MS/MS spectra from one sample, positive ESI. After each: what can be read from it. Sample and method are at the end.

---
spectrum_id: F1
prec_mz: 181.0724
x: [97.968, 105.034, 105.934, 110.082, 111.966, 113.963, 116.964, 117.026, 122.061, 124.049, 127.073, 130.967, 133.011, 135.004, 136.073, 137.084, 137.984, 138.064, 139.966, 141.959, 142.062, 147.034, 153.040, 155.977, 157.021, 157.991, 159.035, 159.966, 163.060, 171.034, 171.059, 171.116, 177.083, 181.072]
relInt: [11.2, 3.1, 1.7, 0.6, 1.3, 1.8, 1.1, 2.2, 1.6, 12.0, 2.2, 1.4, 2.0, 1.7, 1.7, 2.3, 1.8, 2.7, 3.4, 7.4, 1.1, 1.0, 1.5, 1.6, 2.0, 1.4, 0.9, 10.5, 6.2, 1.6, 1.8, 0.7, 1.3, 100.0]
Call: Best ion formula, uncertain: C7H9N4O2+. A better scan would help confirm this. RT = 1.8 min

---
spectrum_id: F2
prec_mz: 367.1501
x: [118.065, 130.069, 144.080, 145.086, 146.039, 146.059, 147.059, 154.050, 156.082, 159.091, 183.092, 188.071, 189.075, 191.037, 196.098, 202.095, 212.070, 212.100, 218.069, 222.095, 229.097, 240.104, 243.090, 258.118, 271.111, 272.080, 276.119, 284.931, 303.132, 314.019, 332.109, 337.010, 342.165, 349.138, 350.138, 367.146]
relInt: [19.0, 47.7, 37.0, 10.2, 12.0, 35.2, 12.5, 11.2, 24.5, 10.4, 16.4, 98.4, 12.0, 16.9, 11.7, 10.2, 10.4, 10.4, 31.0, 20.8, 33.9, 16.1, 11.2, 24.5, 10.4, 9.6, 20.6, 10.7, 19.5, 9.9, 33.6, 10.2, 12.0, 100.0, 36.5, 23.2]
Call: C17H23N2O7+; most likely C17H22N2O7 as [M+H]+. No structure assigned. RT = 1.8 min

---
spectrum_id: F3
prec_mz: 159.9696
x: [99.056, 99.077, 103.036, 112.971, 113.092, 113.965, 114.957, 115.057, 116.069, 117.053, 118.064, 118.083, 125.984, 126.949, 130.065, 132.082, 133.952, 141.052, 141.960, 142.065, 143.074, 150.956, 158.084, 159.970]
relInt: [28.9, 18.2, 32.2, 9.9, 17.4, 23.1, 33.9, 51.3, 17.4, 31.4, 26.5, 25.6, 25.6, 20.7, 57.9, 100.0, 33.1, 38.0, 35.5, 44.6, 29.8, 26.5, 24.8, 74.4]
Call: Ion formula C4H2NO4S+; adduct and structure open. A better scan would help confirm this. RT = 1.8 min

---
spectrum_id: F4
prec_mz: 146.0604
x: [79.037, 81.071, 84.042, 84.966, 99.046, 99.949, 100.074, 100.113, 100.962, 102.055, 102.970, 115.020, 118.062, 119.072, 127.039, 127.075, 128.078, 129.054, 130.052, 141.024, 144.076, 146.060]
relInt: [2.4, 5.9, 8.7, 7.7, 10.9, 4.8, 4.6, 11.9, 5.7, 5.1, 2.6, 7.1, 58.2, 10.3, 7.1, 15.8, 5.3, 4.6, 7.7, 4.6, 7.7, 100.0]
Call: Ion formula C9H8NO+; adduct and structure open. A better scan would help confirm this. RT = 1.8 min

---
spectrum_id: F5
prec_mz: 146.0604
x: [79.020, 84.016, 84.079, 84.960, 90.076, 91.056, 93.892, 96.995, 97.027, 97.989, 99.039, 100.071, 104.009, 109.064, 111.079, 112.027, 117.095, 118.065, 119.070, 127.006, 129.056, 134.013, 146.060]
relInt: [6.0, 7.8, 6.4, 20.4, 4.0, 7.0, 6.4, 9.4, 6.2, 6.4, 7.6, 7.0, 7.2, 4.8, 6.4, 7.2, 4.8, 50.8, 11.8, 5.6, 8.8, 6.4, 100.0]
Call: Ion formula C9H8NO+; adduct and structure open. A better scan would help confirm this. RT = 1.8 min

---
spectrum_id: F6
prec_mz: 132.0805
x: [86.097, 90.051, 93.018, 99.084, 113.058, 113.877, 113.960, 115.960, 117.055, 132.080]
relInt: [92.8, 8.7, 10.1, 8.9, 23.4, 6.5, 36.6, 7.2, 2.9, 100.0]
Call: Ion formula C9H10N+; adduct and structure open. A better scan would help confirm this. Some main peaks are unassigned, so the spectrum may be mixed. RT = 1.8 min

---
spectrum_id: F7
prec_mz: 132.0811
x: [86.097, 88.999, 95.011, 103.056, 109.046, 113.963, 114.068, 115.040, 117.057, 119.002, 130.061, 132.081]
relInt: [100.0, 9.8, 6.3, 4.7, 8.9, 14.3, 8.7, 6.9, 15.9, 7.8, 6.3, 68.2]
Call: Ion formula C9H10N+; adduct and structure open. A better scan would help confirm this. RT = 1.8 min

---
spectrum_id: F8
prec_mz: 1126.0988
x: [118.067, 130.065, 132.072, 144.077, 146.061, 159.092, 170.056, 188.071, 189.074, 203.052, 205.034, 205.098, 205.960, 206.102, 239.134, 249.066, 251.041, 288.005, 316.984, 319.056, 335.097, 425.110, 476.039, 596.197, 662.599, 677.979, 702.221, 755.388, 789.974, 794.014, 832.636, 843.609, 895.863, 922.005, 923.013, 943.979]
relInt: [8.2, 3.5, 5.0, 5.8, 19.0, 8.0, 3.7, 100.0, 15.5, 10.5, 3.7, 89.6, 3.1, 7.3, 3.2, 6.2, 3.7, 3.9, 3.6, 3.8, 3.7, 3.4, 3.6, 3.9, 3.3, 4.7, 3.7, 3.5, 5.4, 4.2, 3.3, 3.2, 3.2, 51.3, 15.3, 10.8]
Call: Low-mass fragments fit 159.092 C10H11N2+, 144.077 C5H10N3O2+. No formula scored well. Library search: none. RT = 1.8 min

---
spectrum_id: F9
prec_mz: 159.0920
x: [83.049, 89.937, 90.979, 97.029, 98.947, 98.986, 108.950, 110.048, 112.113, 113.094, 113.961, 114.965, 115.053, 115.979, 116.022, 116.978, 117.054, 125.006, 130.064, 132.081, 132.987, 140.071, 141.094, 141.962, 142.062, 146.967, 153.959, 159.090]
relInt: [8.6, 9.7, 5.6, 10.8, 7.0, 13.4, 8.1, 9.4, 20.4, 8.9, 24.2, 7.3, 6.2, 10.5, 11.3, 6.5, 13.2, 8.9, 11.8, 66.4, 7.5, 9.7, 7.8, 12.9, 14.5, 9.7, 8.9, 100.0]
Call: Losses from the precursor: HCN to 132.081. Low-mass fragments fit 132.081 C9H10N+. No formula scored well. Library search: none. RT = 1.8 min

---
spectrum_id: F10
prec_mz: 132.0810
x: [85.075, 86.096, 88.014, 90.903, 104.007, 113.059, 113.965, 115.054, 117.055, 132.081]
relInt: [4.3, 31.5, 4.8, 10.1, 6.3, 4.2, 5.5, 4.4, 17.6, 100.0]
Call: Ion formula C9H10N+; adduct and structure open. A better scan would help confirm this. RT = 1.9 min

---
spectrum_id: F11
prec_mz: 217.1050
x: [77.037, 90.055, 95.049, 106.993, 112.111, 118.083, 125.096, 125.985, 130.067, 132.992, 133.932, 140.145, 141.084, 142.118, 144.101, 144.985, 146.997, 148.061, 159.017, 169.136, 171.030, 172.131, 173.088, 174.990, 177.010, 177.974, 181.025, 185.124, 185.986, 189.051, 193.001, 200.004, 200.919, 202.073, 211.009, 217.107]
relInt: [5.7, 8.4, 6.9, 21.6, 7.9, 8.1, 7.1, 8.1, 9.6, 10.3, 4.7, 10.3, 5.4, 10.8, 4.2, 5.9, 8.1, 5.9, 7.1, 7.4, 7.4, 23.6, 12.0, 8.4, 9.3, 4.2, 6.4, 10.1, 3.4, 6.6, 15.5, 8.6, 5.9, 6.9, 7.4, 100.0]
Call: Low-mass fragments fit 112.111 C7H14N+. No formula scored well. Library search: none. RT = 1.9 min

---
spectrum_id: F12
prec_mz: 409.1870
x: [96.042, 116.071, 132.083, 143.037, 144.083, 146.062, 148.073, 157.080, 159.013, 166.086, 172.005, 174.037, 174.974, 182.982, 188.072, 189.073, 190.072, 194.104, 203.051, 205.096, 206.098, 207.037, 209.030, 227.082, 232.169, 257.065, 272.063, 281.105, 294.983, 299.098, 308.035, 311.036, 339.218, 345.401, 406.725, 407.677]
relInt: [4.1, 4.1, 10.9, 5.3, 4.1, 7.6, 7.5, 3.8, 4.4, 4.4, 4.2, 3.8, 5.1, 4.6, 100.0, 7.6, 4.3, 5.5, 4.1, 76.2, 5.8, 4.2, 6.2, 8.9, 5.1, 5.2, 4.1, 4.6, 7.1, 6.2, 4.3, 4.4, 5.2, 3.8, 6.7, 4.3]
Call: Ion formula C22H25N4O4+; adduct and structure open. RT = 1.9 min

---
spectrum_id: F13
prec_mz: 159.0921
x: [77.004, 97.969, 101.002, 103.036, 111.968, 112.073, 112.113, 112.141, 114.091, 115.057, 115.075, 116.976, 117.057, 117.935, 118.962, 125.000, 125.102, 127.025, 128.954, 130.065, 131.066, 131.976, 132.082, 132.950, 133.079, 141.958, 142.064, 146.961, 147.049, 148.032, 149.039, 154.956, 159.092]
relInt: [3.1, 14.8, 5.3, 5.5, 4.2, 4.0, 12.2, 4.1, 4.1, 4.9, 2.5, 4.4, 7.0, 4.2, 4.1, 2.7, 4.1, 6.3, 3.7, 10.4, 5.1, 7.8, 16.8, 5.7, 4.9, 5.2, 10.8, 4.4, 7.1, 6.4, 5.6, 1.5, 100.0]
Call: Ion formula C10H11N2+; adduct and structure open. A better scan would help confirm this. RT = 1.9 min

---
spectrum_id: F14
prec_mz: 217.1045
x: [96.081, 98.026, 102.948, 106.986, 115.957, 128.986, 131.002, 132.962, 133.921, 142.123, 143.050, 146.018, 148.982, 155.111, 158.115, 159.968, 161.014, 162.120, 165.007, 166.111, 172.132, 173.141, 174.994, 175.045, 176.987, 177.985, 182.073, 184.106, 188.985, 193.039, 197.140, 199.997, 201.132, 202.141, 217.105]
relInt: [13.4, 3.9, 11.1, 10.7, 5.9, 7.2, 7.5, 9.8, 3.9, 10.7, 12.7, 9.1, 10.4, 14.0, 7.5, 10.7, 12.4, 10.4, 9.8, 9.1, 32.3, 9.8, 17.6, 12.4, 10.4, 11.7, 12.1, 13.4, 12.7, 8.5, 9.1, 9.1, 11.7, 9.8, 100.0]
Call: Best ion formula, uncertain: C8H18NaO5+. Another ion of the same compound would help confirm this. Some main peaks are unassigned, so the spectrum may be mixed. RT = 1.9 min

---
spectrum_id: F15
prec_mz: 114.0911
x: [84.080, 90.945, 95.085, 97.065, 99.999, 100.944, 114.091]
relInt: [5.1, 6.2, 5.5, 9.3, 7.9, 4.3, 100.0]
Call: C6H12NO+; most likely C6H11NO as [M+H]+. No structure assigned. RT = 1.9 min

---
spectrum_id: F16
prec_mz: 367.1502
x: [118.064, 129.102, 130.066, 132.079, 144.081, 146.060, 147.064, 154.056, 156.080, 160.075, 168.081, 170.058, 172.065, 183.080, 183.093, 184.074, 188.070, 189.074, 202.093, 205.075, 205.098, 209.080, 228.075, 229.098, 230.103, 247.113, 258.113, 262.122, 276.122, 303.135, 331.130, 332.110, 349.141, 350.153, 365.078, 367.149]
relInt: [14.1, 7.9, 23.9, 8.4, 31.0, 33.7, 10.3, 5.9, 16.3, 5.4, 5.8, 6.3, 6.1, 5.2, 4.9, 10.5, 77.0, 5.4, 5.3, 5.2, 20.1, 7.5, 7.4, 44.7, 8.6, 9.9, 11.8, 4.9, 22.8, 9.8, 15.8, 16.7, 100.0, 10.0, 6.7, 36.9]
ann: ["C8H8N+", "C6H13N2O+", "C9H8N+", null, "C10H10N+", "C9H8NO+", null, null, null, "C10H10NO+", "C12H10N+", null, null, "C13H11O+", null, null, "C11H10NO2+", null, null, null, "C11H13N2O2+", "C11H13O4+", null, "C13H13N2O2+", null, null, "C15H16NO3+", null, null, "C16H19N2O4+ loss of CH2O2 + H2O", "C17H19N2O5+ loss of 2 H2O", null, null, null, null, "C17H23N2O7+ precursor"]
Call: Ion formula C17H23N2O7+; adduct and structure open. RT = 1.9 min

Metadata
Species: Homo sapiens
MS platform: maXis 4G
Study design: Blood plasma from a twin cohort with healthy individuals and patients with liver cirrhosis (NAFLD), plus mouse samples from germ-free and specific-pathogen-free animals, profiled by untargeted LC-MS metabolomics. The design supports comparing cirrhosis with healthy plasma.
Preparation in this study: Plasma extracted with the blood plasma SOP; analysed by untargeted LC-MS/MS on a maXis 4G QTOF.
Material: blood plasma
Clinical group: healthy
Data set: Nobel twin study blood plasma
Tags: blood, serum, twins, NAFLD, Cirrhosis
